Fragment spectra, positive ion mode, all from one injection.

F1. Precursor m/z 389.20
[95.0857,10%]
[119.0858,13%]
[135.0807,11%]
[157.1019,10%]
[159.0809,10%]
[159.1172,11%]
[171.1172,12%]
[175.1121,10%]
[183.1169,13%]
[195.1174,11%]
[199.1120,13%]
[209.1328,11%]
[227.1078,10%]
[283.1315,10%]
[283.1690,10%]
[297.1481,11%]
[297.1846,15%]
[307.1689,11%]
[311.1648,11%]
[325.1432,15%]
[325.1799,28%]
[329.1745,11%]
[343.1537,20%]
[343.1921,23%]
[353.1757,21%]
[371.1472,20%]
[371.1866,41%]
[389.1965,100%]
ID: Likely metal adduct ion. Retention 6.8 min.

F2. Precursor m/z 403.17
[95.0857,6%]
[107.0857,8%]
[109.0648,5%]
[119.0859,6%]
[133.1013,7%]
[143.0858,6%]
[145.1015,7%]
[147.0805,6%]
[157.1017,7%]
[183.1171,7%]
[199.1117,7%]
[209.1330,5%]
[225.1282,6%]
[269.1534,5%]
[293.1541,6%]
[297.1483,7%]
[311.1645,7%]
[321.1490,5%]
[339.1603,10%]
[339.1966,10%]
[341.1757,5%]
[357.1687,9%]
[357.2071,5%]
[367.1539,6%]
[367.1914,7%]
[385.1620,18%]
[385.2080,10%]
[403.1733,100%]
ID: Reads as calcium adduct ion (CaC17H33NO5S+). Retention 6.8 min.

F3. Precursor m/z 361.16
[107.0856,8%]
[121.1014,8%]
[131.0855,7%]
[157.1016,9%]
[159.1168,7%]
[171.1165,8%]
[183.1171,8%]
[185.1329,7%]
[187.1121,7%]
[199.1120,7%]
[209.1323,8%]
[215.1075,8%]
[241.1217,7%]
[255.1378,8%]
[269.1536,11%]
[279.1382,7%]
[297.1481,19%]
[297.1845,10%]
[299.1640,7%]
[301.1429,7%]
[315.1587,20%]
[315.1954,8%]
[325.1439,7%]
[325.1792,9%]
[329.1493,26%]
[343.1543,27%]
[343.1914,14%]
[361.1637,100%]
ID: Reads as calcium adduct ion (CaC15H31NO4S+). Retention 6.9 min.

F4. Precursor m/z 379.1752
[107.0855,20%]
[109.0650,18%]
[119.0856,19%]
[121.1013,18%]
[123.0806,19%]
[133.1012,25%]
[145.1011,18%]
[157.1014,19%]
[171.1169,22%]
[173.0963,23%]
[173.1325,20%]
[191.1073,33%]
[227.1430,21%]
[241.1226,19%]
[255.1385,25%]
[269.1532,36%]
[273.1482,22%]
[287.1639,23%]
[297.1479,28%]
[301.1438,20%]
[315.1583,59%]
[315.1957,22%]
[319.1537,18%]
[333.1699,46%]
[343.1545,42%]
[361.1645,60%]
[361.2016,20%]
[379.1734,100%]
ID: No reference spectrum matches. No confident formula. Low-mass fragments fit 173.1325 C13H17+, 171.1169 C13H15+, 133.1012 C10H13+, 123.0806 C8H11O+, 121.1013 C9H13+, 119.0856 C9H11+, 109.0650 C7H9O+, 107.0855 C8H11+. Retention 6.9 min.

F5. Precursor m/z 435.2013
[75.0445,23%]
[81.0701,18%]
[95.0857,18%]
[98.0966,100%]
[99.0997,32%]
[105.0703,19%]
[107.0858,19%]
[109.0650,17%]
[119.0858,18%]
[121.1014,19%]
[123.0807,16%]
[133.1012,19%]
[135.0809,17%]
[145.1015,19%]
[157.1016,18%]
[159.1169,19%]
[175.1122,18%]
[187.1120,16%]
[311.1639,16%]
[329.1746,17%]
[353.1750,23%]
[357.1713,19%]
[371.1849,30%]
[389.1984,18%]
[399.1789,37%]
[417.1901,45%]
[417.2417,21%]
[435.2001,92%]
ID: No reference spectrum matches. No confident formula. Low-mass fragments fit 159.1169 C12H15+, 135.0809 C9H11O+, 133.1012 C10H13+, 123.0807 C8H11O+, 121.1014 C9H13+, 119.0858 C9H11+, 109.0650 C7H9O+, 107.0858 C8H11+, 105.0703 C8H9+, 98.0966 C6H12N+, 95.0857 C7H11+, 81.0701 C6H9+, 75.0445 C3H7O2+. Retention 6.9 min.

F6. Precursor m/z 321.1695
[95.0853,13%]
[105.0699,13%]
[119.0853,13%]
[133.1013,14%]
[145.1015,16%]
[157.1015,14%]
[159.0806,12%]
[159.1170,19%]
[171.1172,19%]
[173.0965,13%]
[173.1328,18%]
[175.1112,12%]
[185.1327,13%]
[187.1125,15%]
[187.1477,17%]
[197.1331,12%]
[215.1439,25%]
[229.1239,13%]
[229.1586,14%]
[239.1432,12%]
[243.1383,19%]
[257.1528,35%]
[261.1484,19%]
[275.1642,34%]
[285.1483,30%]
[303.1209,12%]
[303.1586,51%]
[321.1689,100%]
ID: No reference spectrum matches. No confident formula. Low-mass fragments fit 173.1328 C13H17+, 171.1172 C13H15+, 159.1170 C12H15+, 133.1013 C10H13+, 119.0853 C9H11+, 105.0699 C8H9+, 95.0853 C7H11+. Retention 7.0 min.

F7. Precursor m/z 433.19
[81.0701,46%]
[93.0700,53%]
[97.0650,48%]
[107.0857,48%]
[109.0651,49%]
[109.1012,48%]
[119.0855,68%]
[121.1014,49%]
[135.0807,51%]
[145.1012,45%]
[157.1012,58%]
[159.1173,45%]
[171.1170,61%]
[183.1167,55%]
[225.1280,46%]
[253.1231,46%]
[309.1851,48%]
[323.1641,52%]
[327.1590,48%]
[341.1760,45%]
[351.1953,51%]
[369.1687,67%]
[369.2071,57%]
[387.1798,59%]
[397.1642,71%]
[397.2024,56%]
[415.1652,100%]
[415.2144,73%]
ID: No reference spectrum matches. No confident formula. Low-mass fragments fit 171.1170 C13H15+, 159.1173 C12H15+, 135.0807 C9H11O+, 121.1014 C9H13+, 119.0855 C9H11+, 109.1012 C8H13+, 109.0651 C7H9O+, 107.0857 C8H11+, 97.0650 C6H9O+, 93.0700 C7H9+, 81.0701 C6H9+. Retention 7.0 min.

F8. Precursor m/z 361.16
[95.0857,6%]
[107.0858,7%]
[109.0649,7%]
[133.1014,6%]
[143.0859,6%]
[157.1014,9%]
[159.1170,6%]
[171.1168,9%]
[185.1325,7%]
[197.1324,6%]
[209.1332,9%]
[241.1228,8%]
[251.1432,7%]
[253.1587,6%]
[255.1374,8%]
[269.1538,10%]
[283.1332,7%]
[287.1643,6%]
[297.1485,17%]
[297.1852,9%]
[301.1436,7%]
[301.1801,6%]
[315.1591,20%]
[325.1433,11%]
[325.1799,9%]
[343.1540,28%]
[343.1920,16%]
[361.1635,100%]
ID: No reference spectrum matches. No confident formula. Low-mass fragments fit 159.1170 C12H15+, 143.0859 C11H11+, 133.1014 C10H13+, 109.0649 C7H9O+, 107.0858 C8H11+, 95.0857 C7H11+. Retention 7.0 min.

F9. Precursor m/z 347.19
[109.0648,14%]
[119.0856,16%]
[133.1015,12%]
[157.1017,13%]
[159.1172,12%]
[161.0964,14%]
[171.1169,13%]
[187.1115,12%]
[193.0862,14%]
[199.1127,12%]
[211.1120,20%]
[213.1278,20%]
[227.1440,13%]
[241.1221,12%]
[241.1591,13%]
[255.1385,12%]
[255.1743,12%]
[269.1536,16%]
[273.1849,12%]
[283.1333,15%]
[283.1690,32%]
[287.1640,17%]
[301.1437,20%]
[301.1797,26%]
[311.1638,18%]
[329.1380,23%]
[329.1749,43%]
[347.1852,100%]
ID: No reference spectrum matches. No confident formula. Low-mass fragments fit 171.1169 C13H15+, 159.1172 C12H15+, 133.1015 C10H13+, 119.0856 C9H11+, 109.0648 C7H9O+. Retention 7.0 min.

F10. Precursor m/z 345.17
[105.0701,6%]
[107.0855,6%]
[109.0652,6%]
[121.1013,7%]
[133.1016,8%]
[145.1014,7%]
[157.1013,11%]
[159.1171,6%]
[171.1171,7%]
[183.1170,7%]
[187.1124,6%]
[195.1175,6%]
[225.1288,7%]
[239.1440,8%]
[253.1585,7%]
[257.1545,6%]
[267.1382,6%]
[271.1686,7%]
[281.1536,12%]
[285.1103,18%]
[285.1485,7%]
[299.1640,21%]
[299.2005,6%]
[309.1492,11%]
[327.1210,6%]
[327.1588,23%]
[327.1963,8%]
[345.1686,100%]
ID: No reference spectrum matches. No confident formula. Low-mass fragments fit 171.1171 C13H15+, 159.1171 C12H15+, 133.1016 C10H13+, 121.1013 C9H13+, 109.0652 C7H9O+, 107.0855 C8H11+, 105.0701 C8H9+. Retention 7.1 min.

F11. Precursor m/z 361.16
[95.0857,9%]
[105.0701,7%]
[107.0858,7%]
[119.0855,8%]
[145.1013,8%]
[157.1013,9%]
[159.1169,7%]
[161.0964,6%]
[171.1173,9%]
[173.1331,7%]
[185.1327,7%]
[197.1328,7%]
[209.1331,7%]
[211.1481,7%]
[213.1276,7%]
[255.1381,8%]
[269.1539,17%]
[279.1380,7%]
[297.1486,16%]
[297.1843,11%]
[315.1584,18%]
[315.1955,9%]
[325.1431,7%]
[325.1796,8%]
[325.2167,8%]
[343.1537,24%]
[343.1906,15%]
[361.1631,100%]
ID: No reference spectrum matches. No confident formula. Low-mass fragments fit 173.1331 C13H17+, 171.1173 C13H15+, 159.1169 C12H15+, 119.0855 C9H11+, 107.0858 C8H11+, 105.0701 C8H9+, 95.0857 C7H11+. Retention 7.1 min.

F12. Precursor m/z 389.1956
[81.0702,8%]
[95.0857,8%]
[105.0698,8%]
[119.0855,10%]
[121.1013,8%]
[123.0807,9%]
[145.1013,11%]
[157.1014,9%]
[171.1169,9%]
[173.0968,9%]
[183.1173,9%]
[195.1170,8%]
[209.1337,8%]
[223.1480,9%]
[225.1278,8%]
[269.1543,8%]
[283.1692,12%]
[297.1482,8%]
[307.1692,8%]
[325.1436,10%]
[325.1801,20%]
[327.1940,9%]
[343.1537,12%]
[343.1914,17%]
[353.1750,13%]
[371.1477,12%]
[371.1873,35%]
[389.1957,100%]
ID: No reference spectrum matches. No confident formula. Low-mass fragments fit 171.1169 C13H15+, 123.0807 C8H11O+, 121.1013 C9H13+, 119.0855 C9H11+, 105.0698 C8H9+, 95.0857 C7H11+, 81.0702 C6H9+. Retention 7.1 min.

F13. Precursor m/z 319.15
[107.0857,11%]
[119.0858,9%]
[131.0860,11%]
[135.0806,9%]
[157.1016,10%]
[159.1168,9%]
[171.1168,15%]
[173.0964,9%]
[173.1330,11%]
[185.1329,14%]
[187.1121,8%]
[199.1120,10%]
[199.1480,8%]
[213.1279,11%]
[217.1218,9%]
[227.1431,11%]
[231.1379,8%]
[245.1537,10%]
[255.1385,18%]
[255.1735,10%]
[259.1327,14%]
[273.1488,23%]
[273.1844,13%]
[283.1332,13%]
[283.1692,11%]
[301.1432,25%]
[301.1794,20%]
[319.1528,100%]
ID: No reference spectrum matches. No confident formula. Low-mass fragments fit 173.1330 C13H17+, 159.1168 C12H15+, 135.0806 C9H11O+, 119.0858 C9H11+, 107.0857 C8H11+. Retention 7.1 min.

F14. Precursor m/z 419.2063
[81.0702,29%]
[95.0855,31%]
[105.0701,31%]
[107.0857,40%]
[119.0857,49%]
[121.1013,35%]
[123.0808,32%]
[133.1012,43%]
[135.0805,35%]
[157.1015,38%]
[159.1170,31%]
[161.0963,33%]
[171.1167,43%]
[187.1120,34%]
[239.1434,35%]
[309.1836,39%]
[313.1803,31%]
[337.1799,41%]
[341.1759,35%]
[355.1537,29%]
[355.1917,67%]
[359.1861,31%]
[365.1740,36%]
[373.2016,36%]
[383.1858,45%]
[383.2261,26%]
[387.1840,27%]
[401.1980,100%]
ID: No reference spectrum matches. No confident formula. Low-mass fragments fit 171.1167 C13H15+, 159.1170 C12H15+, 135.0805 C9H11O+, 133.1012 C10H13+, 123.0808 C8H11O+, 121.1013 C9H13+, 119.0857 C9H11+, 107.0857 C8H11+, 105.0701 C8H9+, 95.0855 C7H11+, 81.0702 C6H9+. Retention 7.2 min.

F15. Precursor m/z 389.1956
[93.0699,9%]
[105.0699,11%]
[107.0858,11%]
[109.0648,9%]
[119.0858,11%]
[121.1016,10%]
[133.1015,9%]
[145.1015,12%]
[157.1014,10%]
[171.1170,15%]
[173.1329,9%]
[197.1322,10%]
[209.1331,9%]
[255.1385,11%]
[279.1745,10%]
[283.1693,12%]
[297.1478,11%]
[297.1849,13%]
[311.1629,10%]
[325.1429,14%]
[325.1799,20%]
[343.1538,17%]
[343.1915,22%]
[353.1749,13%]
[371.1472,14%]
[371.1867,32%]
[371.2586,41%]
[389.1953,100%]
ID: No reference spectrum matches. No confident formula. Low-mass fragments fit 173.1329 C13H17+, 171.1170 C13H15+, 133.1015 C10H13+, 121.1016 C9H13+, 119.0858 C9H11+, 109.0648 C7H9O+, 107.0858 C8H11+, 105.0699 C8H9+, 93.0699 C7H9+. Retention 7.2 min.

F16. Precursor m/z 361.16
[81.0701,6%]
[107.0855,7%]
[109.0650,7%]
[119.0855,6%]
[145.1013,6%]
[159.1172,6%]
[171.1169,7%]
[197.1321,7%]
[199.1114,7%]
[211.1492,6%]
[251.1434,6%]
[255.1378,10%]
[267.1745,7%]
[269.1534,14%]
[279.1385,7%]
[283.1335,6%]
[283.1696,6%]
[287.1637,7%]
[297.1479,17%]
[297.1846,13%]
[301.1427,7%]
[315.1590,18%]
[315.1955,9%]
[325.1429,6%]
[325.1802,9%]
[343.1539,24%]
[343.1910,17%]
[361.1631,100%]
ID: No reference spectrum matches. No confident formula. Low-mass fragments fit 171.1169 C13H15+, 159.1172 C12H15+, 119.0855 C9H11+, 109.0650 C7H9O+, 107.0855 C8H11+, 81.0701 C6H9+. Retention 7.2 min.

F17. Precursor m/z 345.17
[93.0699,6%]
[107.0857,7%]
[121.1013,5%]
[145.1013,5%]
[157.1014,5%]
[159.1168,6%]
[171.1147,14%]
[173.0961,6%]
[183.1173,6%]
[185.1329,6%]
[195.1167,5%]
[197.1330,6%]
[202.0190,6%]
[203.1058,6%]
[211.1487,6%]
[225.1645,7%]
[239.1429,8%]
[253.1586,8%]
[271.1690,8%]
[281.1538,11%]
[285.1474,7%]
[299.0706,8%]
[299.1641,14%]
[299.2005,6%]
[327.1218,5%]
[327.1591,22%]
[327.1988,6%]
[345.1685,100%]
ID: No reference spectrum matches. No confident formula. Low-mass fragments fit 159.1168 C12H15+, 121.1013 C9H13+, 107.0857 C8H11+, 93.0699 C7H9+. Retention 7.2 min.

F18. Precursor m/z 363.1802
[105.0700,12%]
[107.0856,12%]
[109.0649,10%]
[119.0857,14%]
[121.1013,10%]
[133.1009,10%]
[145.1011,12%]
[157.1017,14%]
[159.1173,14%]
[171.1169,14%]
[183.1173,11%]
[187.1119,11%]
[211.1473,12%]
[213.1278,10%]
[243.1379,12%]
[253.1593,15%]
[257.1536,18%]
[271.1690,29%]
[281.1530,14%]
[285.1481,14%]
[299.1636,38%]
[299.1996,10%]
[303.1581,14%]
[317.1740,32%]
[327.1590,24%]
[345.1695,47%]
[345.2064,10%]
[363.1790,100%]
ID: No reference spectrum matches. No confident formula. Low-mass fragments fit 171.1169 C13H15+, 159.1173 C12H15+, 133.1009 C10H13+, 121.1013 C9H13+, 119.0857 C9H11+, 109.0649 C7H9O+, 107.0856 C8H11+, 105.0700 C8H9+. Retention 7.2 min.

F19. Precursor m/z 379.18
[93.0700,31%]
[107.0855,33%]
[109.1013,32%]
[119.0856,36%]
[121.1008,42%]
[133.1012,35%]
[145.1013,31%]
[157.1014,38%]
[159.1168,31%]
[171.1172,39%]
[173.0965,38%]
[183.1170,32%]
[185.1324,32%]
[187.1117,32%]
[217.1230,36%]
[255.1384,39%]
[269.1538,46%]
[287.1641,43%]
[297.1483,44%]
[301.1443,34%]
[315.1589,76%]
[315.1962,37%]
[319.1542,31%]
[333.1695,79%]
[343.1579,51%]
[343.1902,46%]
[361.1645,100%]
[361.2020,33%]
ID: Reads as calcium adduct ion (CaC16H34NO4Cl+). Retention 7.3 min.

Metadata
Source given for the study: environmental samples
Acquired on: Q Exactive
Study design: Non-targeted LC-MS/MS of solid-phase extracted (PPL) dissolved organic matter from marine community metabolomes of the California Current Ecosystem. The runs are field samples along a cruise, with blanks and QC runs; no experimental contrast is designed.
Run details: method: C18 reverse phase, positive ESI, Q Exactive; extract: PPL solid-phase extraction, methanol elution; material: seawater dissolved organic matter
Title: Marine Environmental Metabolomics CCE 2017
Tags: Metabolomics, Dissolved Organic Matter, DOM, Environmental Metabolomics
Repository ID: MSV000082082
